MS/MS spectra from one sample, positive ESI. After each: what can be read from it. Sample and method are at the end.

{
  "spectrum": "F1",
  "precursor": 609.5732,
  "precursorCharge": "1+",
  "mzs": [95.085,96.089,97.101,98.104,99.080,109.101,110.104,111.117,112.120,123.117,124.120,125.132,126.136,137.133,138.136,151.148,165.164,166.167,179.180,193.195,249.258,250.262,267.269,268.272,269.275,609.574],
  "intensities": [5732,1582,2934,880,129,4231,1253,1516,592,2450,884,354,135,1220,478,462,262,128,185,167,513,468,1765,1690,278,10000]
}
By mass alone: 151.148 C11H19+, 137.133 C10H17+, 125.132 C9H17+, 123.117 C9H15+, 111.117 C8H15+, 109.101 C8H13+, 97.101 C7H13+, 95.085 C7H11+. It comes off at 25.1 min.

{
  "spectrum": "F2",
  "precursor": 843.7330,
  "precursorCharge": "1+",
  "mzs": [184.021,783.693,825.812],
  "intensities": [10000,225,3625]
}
Composition C49H100N2O6P+; not identified further. A better scan would help confirm this. Some main peaks are unassigned, so the spectrum may be mixed. It comes off at 25.1 min.

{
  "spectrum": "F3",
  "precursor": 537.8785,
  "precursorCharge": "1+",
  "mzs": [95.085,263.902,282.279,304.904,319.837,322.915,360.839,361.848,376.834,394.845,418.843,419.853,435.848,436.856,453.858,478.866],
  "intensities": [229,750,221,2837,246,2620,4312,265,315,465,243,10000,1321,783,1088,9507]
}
Reads as inorganic or metal-containing ion. Estimated probability 0.80. It comes off at 25.2 min.

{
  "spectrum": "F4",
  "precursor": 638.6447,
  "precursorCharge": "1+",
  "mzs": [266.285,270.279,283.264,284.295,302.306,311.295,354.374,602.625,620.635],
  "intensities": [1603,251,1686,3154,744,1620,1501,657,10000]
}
Likely the lipid Cer 41:0;O2 (C41H83NO3, [M+H]+). Estimated probability 0.81. It comes off at 25.3 min.
Fragment ions: 266.285 C18H36N+; 283.264 C18H35O2+; 284.295 C18H38NO+; 302.306 C18H40NO2+; 311.295 C20H39O2+; 354.374 C23H48NO+; 602.625 C41H80NO+ (loss of 2 H2O); 620.635 C41H82NO2+ (loss of H2O)

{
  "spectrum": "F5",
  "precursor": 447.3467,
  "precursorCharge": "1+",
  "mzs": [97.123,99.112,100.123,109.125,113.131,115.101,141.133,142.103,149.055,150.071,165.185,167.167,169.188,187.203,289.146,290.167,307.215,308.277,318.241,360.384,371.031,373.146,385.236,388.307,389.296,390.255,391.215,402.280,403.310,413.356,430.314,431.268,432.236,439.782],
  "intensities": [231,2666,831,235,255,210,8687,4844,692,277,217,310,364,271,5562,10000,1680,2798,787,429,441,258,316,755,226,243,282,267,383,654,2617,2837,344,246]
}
Best ion formula, uncertain: C28H47O4+. A better scan would help confirm this. Some main peaks are unassigned, so the spectrum may be mixed. It comes off at 25.3 min.

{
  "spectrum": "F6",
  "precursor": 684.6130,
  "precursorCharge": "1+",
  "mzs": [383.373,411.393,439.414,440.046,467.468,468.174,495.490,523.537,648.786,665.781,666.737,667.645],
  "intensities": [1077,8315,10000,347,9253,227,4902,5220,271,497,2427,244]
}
Best ion formula, uncertain: C41H82NO6+. A better scan would help confirm this. It comes off at 25.3 min.

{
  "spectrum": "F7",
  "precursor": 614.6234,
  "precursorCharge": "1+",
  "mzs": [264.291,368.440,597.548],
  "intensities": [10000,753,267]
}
Best ion formula, uncertain: C42H80NO+. Another ion of the same compound would help confirm this. Some main peaks are unassigned, so the spectrum may be mixed. It comes off at 25.4 min.

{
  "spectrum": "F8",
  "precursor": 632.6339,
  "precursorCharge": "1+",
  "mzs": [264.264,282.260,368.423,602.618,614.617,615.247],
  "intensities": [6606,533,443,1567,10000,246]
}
Composition C42H82NO2+; not identified further. A better scan would help confirm this. It comes off at 25.4 min.

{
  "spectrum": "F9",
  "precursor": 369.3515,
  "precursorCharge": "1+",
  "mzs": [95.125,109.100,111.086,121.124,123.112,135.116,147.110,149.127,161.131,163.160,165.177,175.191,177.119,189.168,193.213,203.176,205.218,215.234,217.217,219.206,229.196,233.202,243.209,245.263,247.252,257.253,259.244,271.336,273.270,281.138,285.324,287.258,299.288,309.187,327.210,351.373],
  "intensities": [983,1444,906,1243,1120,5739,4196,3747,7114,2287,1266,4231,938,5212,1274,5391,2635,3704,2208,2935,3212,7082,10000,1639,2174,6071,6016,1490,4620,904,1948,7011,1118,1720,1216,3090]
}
Best ion formula, uncertain: C27H45+. A better scan would help confirm this. It comes off at 25.4 min.

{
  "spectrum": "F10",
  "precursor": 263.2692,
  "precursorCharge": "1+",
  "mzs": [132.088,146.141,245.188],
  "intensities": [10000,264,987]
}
Best ion formula, uncertain: C14H35N2O2+. A better scan would help confirm this. Some main peaks are unassigned, so the spectrum may be mixed. It comes off at 25.4 min.

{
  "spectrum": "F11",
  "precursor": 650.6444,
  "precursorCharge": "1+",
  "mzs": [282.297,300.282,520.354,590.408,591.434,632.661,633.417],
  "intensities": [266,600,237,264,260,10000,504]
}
Composition C42H84NO3+; not identified further. A better scan would help confirm this. Some main peaks are unassigned, so the spectrum may be mixed. It comes off at 25.5 min.

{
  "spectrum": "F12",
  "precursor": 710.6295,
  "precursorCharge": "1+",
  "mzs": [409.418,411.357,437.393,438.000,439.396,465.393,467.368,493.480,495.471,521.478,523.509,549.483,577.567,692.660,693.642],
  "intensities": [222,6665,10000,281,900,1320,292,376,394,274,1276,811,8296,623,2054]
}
Composition C43H84NO6+; not identified further. A better scan would help confirm this. It comes off at 25.5 min.

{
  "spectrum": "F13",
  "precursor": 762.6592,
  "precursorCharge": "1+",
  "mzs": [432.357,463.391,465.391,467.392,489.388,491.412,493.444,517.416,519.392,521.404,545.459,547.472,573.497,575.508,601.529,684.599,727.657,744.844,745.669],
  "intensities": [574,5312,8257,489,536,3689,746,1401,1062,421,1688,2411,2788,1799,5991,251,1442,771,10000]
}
Composition C47H88NO6+; not identified further. It comes off at 25.5 min.

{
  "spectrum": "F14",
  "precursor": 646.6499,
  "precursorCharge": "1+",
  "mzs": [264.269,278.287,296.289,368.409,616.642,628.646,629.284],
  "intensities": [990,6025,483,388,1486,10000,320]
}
Composition C43H84NO2+; not identified further. A better scan would help confirm this. It comes off at 25.6 min.

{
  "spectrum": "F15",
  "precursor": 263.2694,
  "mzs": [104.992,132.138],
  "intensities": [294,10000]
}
Best ion formula, uncertain: C14H35N2O2+. Estimated probability 0.74. It comes off at 25.8 min.
Fragment ions: 132.138 C7H18NO+

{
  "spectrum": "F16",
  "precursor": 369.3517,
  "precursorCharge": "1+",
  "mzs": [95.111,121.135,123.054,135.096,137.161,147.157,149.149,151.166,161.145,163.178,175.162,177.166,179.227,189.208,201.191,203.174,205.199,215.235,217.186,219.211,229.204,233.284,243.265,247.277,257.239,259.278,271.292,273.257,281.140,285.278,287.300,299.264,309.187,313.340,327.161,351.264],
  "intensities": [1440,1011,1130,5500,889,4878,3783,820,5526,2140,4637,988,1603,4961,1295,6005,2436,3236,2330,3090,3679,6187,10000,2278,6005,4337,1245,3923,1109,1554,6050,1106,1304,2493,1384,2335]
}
Best ion formula, uncertain: C27H45+. A better scan would help confirm this. Some main peaks are unassigned, so the spectrum may be mixed. It comes off at 25.8 min.

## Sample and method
MS platform: LTQ Velos ETD
Run type: pooled QC
Method: LC-MS/MS lipidomics positive mode
Data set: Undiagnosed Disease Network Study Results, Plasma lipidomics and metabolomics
